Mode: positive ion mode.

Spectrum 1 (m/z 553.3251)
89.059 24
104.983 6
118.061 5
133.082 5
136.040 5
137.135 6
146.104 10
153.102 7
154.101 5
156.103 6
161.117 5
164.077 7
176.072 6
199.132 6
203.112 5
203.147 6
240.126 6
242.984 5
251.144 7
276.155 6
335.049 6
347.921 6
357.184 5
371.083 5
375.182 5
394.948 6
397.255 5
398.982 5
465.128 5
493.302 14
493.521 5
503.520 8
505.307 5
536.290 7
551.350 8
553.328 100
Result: Mass differences fit C2H4O2 to 493.302. Small ions: 89.059 C4H9O2+. Observed at 3.8 min.

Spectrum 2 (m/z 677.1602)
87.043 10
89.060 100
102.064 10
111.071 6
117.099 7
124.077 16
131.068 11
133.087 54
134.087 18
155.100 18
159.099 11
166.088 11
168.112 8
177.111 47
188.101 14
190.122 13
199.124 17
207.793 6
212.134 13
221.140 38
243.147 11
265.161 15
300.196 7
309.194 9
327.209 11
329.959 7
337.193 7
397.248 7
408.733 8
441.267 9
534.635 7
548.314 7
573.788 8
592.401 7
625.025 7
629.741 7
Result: Small ions: 124.077 C7H10NO+, 89.060 C4H9O2+, 87.043 C4H7O2+. Observed at 4.1 min.

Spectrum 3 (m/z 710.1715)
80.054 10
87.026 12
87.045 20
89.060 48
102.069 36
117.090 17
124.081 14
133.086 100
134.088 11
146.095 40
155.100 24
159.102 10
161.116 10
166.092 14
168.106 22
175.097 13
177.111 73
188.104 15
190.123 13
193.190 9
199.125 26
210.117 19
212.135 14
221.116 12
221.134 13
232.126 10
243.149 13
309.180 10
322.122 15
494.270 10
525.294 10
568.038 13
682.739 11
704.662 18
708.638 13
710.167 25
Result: Small ions: 89.060 C4H9O2+, 87.045 C4H7O2+. Observed at 4.2 min.

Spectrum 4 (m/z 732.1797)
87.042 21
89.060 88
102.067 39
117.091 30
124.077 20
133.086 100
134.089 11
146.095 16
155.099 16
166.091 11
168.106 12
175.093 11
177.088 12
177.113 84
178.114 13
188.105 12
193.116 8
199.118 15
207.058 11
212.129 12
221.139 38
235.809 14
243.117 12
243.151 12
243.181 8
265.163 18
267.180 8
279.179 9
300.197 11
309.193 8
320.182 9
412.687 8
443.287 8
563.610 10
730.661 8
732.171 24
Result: Small ions: 124.077 C7H10NO+, 89.060 C4H9O2+. Observed at 4.2 min.

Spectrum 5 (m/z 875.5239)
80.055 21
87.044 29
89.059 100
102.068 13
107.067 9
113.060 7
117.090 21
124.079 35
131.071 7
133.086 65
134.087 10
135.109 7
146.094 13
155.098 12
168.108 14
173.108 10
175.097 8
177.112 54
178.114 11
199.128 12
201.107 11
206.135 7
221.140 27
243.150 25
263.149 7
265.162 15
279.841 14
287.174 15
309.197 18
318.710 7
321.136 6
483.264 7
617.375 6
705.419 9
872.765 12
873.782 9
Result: Small ions: 89.059 C4H9O2+, 87.044 C4H7O2+. Observed at 4.3 min.

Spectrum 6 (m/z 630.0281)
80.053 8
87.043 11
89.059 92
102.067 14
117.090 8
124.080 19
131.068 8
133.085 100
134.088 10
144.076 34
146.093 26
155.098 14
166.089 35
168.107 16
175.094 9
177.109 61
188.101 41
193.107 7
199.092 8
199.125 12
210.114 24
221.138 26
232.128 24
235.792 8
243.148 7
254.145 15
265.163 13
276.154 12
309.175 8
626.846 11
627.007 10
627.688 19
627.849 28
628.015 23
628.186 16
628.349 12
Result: Small ions: 144.076 C5H10N3O2+, 89.059 C4H9O2+, 87.043 C4H7O2+. Observed at 4.3 min.

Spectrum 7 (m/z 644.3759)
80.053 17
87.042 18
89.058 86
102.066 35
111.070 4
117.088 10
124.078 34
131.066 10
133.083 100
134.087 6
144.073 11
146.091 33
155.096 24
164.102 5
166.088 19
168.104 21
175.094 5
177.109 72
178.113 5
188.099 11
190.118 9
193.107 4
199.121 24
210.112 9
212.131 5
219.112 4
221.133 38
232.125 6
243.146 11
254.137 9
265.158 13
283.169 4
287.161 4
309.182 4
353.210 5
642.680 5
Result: Ion formula probably C27H50N9O9+. This spectrum alone may not be enough to confirm it. Estimated probability 0.70. Observed at 4.4 min.
Peaks:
265.158 C19H21O+
243.146 C10H19N4O3+
221.133 C17H17+
219.112 C12H15N2O2+
210.112 C11H16NO3+
102.066 C3H8N3O+

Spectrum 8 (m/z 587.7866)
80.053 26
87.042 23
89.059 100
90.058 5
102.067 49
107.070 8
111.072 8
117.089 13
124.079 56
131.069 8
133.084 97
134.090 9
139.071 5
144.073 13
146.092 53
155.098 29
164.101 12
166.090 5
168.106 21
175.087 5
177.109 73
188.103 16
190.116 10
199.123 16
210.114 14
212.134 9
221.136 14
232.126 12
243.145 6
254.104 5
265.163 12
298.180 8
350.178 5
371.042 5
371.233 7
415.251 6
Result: Small ions: 107.070 C4H11O3+, 89.059 C4H9O2+. Observed at 4.4 min.

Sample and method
Organism or sample type: Homo sapiens
Mass spectrometer: impact
Preparation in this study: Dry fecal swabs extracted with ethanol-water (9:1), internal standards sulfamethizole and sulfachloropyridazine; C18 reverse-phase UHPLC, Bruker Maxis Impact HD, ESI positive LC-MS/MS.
Extract: ethanol-water (9:1)
Clinical group: healthy
Time: day 12
Material: feces
Method: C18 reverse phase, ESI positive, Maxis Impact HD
Project: Malawi Legume Study
